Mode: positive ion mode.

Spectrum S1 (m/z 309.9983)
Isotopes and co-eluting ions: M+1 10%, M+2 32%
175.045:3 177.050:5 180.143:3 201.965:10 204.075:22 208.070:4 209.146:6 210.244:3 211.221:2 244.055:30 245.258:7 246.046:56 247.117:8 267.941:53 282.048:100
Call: Likely inorganic or metal-containing ion. This scan alone may not settle the call. Observed at 1.6 min. Collision energy 35.

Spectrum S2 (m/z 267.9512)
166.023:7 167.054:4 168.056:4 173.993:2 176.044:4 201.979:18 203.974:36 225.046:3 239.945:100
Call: Likely inorganic or metal-containing ion. This scan alone may not settle the call. Observed at 1.6 min. Collision energy 35.

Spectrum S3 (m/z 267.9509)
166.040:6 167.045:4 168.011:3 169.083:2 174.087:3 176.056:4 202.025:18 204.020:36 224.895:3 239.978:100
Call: Likely inorganic or metal-containing ion. This scan alone may not settle the call. Observed at 1.6 min. Collision energy 35.

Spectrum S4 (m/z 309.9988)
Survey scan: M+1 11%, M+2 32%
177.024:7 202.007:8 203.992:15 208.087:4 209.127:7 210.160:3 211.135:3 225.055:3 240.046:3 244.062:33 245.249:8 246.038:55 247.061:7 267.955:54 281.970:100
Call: Likely inorganic or metal-containing ion. This scan alone may not settle the call. Observed at 1.6 min. Collision energy 35.

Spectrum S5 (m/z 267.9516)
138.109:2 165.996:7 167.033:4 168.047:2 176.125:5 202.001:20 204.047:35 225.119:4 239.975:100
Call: Likely inorganic or metal-containing ion. This scan alone may not settle the call. Observed at 1.6 min. Collision energy 35.

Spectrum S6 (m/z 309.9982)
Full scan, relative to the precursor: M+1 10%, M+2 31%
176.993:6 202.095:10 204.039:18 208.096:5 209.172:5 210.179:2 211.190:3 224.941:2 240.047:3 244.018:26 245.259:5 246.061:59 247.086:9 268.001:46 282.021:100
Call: Likely inorganic or metal-containing ion. This scan alone may not settle the call. Observed at 1.6 min. Collision energy 35.

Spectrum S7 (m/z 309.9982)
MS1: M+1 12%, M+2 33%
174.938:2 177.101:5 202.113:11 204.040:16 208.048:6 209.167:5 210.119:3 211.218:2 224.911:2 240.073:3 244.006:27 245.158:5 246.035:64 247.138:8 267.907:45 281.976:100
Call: Likely inorganic or metal-containing ion. This scan alone may not settle the call. Observed at 1.7 min. Collision energy 35.

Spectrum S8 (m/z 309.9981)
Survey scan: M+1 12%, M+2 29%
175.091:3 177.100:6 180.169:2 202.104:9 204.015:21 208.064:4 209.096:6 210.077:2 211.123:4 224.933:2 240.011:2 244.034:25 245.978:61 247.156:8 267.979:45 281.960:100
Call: Likely inorganic or metal-containing ion. This scan alone may not settle the call. Observed at 1.7 min. Collision energy 35.

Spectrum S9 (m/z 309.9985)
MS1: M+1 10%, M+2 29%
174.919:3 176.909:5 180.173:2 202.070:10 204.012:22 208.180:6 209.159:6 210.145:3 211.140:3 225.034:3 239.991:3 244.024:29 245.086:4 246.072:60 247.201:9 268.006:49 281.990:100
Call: Likely inorganic or metal-containing ion. This scan alone may not settle the call. Observed at 1.7 min. Collision energy 35.

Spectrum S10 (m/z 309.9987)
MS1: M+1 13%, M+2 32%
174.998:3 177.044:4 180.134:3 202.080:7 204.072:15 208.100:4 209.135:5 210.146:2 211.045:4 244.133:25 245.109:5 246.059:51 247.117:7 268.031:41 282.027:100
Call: Likely inorganic or metal-containing ion. This scan alone may not settle the call. Observed at 1.7 min. Collision energy 35.

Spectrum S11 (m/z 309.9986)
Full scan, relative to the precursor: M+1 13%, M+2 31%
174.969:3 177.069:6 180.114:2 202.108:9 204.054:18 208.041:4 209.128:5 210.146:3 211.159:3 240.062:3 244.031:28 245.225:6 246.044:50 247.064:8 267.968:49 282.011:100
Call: Likely inorganic or metal-containing ion. This scan alone may not settle the call. Observed at 1.8 min. Collision energy 35.

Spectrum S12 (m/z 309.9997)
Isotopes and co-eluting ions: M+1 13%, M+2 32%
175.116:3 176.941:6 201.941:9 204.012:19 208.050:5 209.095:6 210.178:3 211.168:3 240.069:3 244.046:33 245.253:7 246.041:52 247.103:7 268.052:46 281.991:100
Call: Likely inorganic or metal-containing ion. This scan alone may not settle the call. Observed at 1.8 min. Collision energy 35.

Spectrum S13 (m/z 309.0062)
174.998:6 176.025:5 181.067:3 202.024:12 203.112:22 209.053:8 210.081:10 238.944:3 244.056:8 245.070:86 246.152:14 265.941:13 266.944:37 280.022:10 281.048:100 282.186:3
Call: Likely siloxane background ion. This scan alone may not settle the call. Observed at 1.8 min. Collision energy 35.

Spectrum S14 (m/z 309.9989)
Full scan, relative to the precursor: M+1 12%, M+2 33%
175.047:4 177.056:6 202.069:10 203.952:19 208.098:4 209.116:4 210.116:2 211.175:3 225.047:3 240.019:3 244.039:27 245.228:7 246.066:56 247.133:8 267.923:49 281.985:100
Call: Likely inorganic or metal-containing ion. This scan alone may not settle the call. Observed at 1.8 min. Collision energy 35.

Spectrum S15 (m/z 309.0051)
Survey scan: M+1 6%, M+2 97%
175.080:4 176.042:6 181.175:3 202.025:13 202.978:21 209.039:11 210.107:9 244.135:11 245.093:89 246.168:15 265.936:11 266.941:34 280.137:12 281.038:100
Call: Likely siloxane background ion. This scan alone may not settle the call. Observed at 1.8 min. Collision energy 35.

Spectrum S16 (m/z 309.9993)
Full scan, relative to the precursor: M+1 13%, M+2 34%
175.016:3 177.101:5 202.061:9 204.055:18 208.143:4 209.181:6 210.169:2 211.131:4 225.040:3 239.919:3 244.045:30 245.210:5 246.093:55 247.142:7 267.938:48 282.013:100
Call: Likely inorganic or metal-containing ion. This scan alone may not settle the call. Observed at 1.9 min. Collision energy 35.

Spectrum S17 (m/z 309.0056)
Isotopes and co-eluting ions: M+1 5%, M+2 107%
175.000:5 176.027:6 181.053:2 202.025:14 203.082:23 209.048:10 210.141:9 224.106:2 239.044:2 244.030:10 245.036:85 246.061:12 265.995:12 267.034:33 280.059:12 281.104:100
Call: Likely siloxane background ion. This scan alone may not settle the call. Observed at 1.9 min. Collision energy 35.

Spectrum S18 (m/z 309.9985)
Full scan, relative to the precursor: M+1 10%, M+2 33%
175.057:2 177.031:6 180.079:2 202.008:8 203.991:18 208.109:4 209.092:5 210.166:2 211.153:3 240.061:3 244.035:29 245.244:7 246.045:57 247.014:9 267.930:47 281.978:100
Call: Likely inorganic or metal-containing ion. This scan alone may not settle the call. Observed at 1.9 min. Collision energy 35.

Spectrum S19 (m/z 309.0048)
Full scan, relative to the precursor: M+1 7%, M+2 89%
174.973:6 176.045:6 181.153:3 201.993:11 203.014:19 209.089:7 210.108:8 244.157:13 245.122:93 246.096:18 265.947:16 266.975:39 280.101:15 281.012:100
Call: Likely siloxane background ion. This scan alone may not settle the call. Observed at 1.9 min. Collision energy 35.

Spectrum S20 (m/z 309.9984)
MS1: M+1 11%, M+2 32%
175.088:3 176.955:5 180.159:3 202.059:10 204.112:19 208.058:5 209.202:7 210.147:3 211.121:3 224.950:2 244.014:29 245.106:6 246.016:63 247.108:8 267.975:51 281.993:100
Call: Likely inorganic or metal-containing ion. This scan alone may not settle the call. Observed at 1.9 min. Collision energy 35.

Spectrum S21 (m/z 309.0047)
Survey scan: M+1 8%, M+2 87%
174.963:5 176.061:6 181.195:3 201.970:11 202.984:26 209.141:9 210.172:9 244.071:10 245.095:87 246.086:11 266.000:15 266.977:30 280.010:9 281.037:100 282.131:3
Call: Likely siloxane background ion. This scan alone may not settle the call. Observed at 1.9 min. Collision energy 35.

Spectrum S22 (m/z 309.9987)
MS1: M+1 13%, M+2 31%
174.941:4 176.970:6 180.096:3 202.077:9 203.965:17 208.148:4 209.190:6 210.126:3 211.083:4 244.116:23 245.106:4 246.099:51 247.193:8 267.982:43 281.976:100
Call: Likely inorganic or metal-containing ion. This scan alone may not settle the call. Observed at 1.9 min. Collision energy 35.

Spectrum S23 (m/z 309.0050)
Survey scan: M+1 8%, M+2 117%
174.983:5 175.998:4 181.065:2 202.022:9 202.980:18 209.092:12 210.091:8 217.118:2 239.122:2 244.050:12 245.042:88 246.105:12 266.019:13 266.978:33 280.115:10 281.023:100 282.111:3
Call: Likely siloxane background ion. This scan alone may not settle the call. Observed at 1.9 min. Collision energy 35.

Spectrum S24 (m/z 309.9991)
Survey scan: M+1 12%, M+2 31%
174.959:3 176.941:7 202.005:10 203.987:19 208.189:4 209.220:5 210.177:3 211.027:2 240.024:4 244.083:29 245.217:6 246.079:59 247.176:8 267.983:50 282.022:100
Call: Likely inorganic or metal-containing ion. This scan alone may not settle the call. Observed at 2.0 min. Collision energy 35.

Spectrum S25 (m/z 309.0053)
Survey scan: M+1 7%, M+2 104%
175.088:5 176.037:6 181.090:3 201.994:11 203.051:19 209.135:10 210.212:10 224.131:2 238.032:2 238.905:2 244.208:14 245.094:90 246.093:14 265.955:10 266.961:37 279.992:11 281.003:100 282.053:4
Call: Likely siloxane background ion. This scan alone may not settle the call. Observed at 2.0 min. Collision energy 35.

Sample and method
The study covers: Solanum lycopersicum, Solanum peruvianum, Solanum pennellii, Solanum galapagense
MS platform: LTQ-FT (Thermo Fisher Scientific)
Run details: organism: Solanum galapagense; cultivar: LA1408; tissue: fruit
Project: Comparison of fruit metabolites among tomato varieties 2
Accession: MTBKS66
